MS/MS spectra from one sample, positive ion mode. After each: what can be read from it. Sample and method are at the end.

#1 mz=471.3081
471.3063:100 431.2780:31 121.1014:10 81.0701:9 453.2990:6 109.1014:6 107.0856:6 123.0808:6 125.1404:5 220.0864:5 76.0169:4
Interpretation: C27H44NaO5+; most likely C27H44O5 as [M+Na]+. No structure assigned. Class: Steroids and steroid derivatives. A better scan would help confirm this. tR 5.0 min.
Peak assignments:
471.3063 precursor
453.2990 C27H42NaO4+ loss of H2O
123.0808 C8H11O+
121.1014 C9H13+
109.1014 C8H13+
107.0856 C8H11+
81.0701 C6H9+

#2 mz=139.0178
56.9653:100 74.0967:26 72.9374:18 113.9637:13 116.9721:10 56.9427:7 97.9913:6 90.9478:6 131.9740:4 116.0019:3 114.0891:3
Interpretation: Reads as inorganic or metal-containing ion. tR 4.8 min.

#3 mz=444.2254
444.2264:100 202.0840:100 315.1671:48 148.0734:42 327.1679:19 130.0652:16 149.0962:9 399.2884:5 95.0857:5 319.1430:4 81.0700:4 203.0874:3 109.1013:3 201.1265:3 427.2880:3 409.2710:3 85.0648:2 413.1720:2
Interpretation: Ion formula probably C25H31N3NaO3+. tR 4.9 min.
Peak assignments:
444.2264 precursor
327.1679 C17H24N2NaO3+
315.1671 C16H24N2NaO3+
202.0840 C10H13NNaO2+
149.0962 C10H13O+
148.0734 C7H11NNaO+
130.0652 C9H8N+
95.0857 C7H11+

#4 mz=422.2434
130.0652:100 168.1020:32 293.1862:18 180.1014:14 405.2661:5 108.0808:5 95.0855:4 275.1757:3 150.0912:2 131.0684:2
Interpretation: C25H32N3O3+; most likely C25H31N3O3 as [M+H]+. No structure assigned. tR 4.9 min.
Peak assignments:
293.1862 C16H25N2O3+
180.1014 C10H14NO2+
168.1020 C9H14NO2+
130.0652 C9H8N+
108.0808 C7H10N+
95.0855 C7H11+

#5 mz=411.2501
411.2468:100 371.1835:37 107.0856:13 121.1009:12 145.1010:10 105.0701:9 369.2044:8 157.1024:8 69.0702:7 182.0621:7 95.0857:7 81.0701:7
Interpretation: Neutral losses: C3H6 to 369.2044. Small ions: 145.1010 C11H13+, 121.1009 C9H13+, 107.0856 C8H11+, 105.0701 C8H9+, 95.0857 C7H11+, 81.0701 C6H9+, 69.0702 C5H9+. No confident formula. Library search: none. tR 4.9 min.

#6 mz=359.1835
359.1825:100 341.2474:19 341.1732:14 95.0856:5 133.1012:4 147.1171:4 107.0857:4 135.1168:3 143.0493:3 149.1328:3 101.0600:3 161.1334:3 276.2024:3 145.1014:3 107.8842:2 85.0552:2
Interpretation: Neutral losses: H2O to 341.1732. Small ions: 149.1328 C11H17+, 147.1171 C11H15+, 145.1014 C11H13+, 135.1168 C10H15+, 133.1012 C10H13+, 107.0857 C8H11+, 101.0600 C5H9O2+, 95.0856 C7H11+. No confident formula. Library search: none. tR 4.9 min.

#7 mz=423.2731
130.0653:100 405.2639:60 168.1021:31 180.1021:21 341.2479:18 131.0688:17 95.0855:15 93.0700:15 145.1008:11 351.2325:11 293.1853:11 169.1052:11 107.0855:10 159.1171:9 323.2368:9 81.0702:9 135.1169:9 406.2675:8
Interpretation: Ion formula probably C24H39O6+. A better scan would help confirm this. Some main peaks are unassigned, so the spectrum may be mixed. tR 4.9 min.

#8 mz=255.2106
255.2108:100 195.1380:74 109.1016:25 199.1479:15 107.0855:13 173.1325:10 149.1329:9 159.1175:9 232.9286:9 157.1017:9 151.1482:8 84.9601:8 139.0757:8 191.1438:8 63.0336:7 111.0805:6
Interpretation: Ion formula probably C19H27+. A better scan would help confirm this. tR 4.9 min.

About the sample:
Organism: Rattus norvegicus
Acquired on: Q Exactive
Preparation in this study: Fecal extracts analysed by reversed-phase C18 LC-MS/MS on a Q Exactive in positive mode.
Run details: material: feces; setting: chronic disruption of rhythms; treatment: prebiotic diet
Study: ONR Primary - Rat - fecal
